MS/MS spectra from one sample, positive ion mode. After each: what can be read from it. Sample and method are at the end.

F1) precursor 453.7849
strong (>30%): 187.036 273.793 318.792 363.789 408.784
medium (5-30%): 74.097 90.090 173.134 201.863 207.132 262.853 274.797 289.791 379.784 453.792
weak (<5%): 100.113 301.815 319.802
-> Likely inorganic or metal-containing ion.

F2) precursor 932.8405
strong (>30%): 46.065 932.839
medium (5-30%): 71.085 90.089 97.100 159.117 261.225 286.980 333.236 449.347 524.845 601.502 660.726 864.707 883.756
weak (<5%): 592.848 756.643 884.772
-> Fragments with one fitting formula: 159.117 C12H15+, 97.100 C7H13+, 71.085 C5H11+, 46.065 C2H8N+. No formula scored well. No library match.

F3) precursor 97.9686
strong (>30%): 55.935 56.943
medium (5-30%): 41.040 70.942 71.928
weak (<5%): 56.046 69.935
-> Likely inorganic or metal-containing ion.

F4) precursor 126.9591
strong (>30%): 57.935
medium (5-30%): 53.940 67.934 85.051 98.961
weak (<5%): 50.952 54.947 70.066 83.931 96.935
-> Likely inorganic or metal-containing ion.

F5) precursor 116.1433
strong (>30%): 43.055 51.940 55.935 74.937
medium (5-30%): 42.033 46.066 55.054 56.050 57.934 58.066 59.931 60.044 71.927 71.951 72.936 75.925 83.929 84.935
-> Ion C7H18N+, likely [M+H]+ of C7H17N; structure open. Much of the strong signal is not assigned to this ion.

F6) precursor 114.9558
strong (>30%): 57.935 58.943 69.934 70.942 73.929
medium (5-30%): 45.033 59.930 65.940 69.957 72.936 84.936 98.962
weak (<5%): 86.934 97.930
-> Likely inorganic or metal-containing ion.

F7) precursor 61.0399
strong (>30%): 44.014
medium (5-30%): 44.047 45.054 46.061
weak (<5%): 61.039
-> Ion formula probably CH5N2O+.
Ranked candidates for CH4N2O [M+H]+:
  Urea, NC(N)=O: 45%
  none of these: 55%
Peak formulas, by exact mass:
  44.014: CH2NO+
  61.039: CH5N2O+ (precursor)

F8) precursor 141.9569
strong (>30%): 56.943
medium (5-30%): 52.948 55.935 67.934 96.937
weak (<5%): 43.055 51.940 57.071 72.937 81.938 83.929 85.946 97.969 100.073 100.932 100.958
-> Likely inorganic or metal-containing ion.

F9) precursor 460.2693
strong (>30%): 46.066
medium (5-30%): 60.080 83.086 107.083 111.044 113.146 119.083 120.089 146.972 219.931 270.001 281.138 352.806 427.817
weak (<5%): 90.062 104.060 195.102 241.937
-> Fragments with one fitting formula: 83.086 C6H11+, 60.080 C3H10N+, 46.066 C2H8N+. No formula scored well. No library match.

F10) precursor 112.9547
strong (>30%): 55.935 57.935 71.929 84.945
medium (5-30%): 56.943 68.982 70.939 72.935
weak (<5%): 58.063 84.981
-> Likely inorganic or metal-containing ion.

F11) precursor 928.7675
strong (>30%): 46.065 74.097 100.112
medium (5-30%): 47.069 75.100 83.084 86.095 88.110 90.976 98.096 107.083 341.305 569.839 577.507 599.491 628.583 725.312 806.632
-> Fragments with one fitting formula: 100.112 C6H14N+, 98.096 C6H12N+, 83.084 C6H11+, 74.097 C4H12N+, 46.065 C2H8N+. No formula scored well. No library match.

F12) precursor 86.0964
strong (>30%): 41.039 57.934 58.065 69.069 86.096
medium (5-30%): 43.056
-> Ion formula C5H12N+; adduct and structure open. Possibly formed in the source.
Peak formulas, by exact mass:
  41.039: C3H5+
  58.065: C3H8N+
  69.069: C5H9+
  86.096: C5H12N+ (precursor)

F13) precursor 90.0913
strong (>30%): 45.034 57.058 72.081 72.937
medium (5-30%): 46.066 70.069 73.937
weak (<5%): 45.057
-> Likely Dimethylethanolamine, CN(C)CCO (C4H11NO, [M+H]+). Likely class: Organonitrogen compounds.
Ranked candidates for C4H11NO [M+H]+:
  Dimethylethanolamine, CN(C)CCO: 70%
  1-(dimethylamino)ethanol, CC(O)N(C)C: 8%
  none of these: 22%
Peak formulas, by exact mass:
  45.034: C2H5O+
  46.066: C2H8N+
  72.081: C4H10N+

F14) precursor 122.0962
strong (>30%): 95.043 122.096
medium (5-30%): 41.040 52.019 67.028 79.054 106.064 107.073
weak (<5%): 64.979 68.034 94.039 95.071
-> Ion C8H12N+, likely [M+H]+ of C8H11N; structure open. Likely class: Pyridines and derivatives.
Ranked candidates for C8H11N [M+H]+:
  2,4,6-Trimethylpyridine, Cc1cc(C)nc(C)c1: 50%
  2,3,6-trimethylpyridine, Cc1ccc(C)c(C)n1: 8%
  none of these: 42%
Peak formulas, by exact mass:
  41.040: C3H5+
  52.019: C3H2N+
  79.054: C6H7+
  106.064: C7H8N+
  122.096: C8H12N+ (precursor)

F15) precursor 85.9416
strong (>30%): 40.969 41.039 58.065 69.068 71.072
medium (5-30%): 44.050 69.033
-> No formula scored well. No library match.

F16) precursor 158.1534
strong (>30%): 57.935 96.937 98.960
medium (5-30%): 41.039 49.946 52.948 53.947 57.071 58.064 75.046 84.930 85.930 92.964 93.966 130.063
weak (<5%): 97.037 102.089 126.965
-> Ion formula probably C9H20NO+. The call may need more than this one scan. Much of the strong signal is not assigned to this ion.

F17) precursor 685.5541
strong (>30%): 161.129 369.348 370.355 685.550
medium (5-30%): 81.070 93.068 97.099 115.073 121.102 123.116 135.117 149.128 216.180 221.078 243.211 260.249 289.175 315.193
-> Fragments with one fitting formula: 135.117 C10H15+, 121.102 C9H13+, 81.070 C6H9+. No formula scored well. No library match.

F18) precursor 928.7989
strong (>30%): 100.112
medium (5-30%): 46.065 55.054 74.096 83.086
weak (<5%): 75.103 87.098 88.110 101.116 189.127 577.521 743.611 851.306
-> Fragments with one fitting formula: 100.112 C6H14N+, 83.086 C6H11+, 74.096 C4H12N+, 55.054 C4H7+, 46.065 C2H8N+. No formula scored well. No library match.

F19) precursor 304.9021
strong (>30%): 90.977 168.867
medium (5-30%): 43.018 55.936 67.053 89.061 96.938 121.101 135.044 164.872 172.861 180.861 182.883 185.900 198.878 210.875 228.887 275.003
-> Likely inorganic or metal-containing ion.

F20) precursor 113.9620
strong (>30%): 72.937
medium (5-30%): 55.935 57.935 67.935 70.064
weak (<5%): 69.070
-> Likely inorganic or metal-containing ion.

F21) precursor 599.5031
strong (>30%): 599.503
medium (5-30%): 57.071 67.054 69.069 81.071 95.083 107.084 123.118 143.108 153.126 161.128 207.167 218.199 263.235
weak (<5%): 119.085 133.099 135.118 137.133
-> Ion formula probably C39H67O4+.
Peak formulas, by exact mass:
  57.071: C4H9+
  67.054: C5H7+
  69.069: C5H9+
  81.071: C6H9+
  107.084: C8H11+
  119.085: C9H11+
  135.118: C10H15+
  137.133: C10H17+
  143.108: C8H15O2+
  153.126: C10H17O+
  263.235: C18H31O+
  599.503: C39H67O4+ (precursor)

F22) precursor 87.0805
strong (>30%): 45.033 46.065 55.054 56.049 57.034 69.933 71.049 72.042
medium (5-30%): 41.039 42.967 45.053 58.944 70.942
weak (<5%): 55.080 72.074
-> Ion C5H11O+, likely [M+H]+ of C5H10O; structure open.
Ranked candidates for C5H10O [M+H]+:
  2-Pentanone, CCCC(C)=O: 17%
  Methyl isopropyl ketone, CC(=O)C(C)C: 7%
  3-Pentanone, CCC(=O)CC: 5%
  none of these: 71%
Peak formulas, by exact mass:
  41.039: C3H5+
  45.033: C2H5O+
  55.054: C4H7+
  57.034: C3H5O+
  71.049: C4H7O+

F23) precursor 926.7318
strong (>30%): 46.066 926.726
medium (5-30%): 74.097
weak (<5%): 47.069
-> Fragments with one fitting formula: 74.097 C4H12N+, 46.066 C2H8N+. No formula scored well. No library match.

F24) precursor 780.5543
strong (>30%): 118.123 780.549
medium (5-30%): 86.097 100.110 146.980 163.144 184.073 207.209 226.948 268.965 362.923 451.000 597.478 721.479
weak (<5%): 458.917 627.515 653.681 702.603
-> Likely the lipid PC 36:5 (C44H79NO8P, [M]+).

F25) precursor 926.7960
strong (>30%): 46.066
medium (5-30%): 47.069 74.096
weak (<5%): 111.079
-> Fragments with one fitting formula: 74.096 C4H12N+, 46.066 C2H8N+. No formula scored well. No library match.

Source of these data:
Species: Homo sapiens
Acquired on: 6545 Q-TOF LC/MS
Study: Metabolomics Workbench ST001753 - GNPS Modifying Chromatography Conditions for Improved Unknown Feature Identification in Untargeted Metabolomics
